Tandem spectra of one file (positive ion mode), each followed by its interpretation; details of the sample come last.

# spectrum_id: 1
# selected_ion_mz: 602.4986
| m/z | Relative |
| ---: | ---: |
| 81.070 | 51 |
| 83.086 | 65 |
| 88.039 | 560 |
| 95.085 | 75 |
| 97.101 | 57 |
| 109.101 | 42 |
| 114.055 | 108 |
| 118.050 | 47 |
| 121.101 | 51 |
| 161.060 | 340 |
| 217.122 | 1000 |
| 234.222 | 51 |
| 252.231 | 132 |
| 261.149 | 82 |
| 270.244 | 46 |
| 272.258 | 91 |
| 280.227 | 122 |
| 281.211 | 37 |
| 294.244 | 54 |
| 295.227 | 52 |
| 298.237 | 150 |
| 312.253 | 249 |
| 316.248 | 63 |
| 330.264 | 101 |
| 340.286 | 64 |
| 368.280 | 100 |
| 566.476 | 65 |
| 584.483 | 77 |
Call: Ion formula probably C34H68NO7+. tR 11.0 min.
Fragment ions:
  81.070: C6H9+
  83.086: C6H11+
  95.085: C7H11+
  97.101: C7H13+
  109.101: C8H13+
  121.101: C9H13+
  161.060: C10H9O2+
  217.122: C14H17O2+
  234.222: C16H28N+
  261.149: C16H21O3+
  272.258: C16H34NO2+
  280.227: C17H30NO2+
  294.244: C18H32NO2+
  295.227: C18H31O3+
  298.237: C17H32NO3+
  312.253: C18H34NO3+
  316.248: C17H34NO4+
  330.264: C18H36NO4+
  340.286: C20H38NO3+
  566.476: C34H64NO5+ loss of 2 H2O

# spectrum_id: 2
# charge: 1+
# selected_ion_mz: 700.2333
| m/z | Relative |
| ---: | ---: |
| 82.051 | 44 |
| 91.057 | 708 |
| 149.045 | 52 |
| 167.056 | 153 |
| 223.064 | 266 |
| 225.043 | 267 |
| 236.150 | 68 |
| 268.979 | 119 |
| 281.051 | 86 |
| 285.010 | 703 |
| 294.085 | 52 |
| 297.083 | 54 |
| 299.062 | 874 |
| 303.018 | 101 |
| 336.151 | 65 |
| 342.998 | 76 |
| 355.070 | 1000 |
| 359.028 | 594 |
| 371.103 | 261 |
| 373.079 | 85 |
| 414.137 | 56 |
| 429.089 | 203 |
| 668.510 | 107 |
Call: Likely siloxane background ion. tR 11.2 min.

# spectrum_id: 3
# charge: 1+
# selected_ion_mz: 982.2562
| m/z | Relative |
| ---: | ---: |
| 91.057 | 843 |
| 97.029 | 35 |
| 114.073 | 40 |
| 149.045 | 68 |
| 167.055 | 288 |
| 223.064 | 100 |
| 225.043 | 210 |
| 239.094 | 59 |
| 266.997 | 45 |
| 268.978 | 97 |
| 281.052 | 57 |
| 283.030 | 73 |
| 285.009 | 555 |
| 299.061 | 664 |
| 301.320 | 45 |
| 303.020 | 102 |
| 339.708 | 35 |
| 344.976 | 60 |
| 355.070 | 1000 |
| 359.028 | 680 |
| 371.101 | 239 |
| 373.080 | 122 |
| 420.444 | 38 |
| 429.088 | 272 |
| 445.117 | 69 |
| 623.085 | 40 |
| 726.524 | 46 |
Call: Likely siloxane background ion. tR 11.3 min.

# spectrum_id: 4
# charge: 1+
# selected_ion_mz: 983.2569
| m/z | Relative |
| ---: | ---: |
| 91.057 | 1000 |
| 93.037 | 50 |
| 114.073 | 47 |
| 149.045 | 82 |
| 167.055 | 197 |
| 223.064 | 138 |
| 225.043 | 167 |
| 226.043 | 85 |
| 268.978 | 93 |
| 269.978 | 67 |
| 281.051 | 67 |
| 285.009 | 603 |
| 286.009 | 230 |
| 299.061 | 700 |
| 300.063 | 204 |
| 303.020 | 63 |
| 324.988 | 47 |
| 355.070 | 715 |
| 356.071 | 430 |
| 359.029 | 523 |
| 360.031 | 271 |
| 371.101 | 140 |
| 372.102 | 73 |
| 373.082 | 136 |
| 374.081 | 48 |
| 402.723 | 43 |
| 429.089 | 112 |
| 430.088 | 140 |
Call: Likely siloxane background ion. tR 11.5 min.

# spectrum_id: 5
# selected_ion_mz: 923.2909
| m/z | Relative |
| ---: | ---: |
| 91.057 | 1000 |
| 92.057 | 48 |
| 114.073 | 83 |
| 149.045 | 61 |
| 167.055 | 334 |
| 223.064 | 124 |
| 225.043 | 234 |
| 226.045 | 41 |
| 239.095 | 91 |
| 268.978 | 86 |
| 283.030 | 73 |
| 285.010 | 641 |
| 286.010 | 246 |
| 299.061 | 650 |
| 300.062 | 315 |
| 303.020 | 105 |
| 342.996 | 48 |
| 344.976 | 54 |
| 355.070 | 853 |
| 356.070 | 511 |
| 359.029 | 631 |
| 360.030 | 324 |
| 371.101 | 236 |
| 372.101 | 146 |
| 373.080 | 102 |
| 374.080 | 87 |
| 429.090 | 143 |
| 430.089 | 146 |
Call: Likely siloxane background ion. tR 11.9 min.

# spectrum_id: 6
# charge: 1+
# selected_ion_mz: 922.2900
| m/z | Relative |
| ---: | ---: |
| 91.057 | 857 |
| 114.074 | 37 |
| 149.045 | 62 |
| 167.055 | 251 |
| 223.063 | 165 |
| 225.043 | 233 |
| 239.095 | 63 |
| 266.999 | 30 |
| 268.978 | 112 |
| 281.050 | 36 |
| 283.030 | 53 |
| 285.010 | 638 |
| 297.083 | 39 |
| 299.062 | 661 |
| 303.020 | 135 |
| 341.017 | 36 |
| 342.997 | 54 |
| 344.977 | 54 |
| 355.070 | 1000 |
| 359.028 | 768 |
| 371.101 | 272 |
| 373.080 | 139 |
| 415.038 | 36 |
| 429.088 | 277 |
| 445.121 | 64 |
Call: Likely siloxane background ion. tR 12.0 min.

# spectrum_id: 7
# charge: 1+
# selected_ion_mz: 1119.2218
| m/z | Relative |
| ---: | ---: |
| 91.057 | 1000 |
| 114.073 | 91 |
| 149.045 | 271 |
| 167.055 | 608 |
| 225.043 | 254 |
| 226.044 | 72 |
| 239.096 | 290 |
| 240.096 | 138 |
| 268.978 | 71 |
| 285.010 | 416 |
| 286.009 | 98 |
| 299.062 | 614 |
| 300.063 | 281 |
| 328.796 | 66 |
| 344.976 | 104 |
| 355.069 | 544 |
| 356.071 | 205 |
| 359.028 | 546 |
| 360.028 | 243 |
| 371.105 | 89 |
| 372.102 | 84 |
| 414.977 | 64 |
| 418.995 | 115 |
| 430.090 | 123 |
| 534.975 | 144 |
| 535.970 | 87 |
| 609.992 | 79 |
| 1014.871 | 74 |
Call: Likely siloxane background ion. tR 12.1 min.

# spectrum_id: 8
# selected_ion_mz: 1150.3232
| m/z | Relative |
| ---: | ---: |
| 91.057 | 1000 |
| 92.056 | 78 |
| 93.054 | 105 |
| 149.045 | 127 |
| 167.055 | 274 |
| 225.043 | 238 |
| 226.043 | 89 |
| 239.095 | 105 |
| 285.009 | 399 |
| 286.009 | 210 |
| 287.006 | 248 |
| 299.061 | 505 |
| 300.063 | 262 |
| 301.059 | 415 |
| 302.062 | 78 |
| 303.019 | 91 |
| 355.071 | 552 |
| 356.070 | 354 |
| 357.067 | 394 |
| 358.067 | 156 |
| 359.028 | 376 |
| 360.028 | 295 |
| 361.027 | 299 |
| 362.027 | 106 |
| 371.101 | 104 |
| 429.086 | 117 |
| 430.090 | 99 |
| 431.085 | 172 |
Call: Likely siloxane background ion. tR 12.7 min.

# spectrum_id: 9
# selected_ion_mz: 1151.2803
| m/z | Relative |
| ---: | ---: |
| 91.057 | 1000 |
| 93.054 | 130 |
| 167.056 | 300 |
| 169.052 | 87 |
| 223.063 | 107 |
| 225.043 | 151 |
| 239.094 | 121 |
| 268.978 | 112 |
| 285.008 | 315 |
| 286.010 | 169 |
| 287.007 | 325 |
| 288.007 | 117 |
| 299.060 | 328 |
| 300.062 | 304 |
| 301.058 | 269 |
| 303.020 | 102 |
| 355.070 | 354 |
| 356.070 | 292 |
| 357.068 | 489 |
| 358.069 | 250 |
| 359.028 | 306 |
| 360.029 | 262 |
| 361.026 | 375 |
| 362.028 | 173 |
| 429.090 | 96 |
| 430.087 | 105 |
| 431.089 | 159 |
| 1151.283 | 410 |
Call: Small ions: 93.054 C3H9O3+. tR 12.8 min.

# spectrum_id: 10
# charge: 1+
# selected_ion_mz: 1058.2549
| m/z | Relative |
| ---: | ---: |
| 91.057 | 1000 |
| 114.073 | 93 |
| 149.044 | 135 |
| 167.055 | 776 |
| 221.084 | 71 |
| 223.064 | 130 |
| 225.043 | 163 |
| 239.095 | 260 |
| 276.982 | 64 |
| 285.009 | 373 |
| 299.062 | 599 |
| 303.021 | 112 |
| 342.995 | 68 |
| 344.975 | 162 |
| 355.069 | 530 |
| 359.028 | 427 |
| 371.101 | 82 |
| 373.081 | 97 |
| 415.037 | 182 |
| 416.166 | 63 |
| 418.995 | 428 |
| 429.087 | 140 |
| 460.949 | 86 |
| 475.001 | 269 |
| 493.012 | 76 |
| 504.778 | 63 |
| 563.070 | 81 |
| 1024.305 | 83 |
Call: Likely siloxane background ion. tR 12.9 min.

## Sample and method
Instrument: Q Exactive
Method: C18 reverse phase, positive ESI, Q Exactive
Run type: blank
Dataset: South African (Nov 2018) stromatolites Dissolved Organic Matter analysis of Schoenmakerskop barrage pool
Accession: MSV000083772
